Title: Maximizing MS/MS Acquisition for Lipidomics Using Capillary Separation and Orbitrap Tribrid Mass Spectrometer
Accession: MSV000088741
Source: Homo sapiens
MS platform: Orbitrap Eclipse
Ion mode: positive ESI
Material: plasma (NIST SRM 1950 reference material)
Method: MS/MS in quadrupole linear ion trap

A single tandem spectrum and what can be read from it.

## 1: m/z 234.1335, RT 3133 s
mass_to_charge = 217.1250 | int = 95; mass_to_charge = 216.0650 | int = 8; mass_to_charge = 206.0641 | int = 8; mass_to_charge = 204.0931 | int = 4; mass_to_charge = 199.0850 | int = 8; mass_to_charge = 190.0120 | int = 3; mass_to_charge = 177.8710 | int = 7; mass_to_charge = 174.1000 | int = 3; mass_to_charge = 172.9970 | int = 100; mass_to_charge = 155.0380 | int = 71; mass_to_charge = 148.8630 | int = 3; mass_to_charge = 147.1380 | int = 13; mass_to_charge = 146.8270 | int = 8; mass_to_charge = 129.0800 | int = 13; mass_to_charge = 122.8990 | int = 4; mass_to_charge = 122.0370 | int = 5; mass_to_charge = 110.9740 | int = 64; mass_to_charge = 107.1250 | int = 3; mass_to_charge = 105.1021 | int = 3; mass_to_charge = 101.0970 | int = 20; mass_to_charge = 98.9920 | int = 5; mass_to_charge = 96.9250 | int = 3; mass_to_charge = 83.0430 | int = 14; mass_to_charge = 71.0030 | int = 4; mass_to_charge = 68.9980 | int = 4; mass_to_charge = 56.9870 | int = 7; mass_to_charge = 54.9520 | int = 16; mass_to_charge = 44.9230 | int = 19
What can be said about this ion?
Tentative composition C10H20NO5+. Some main peaks are unassigned, so the spectrum may be mixed.
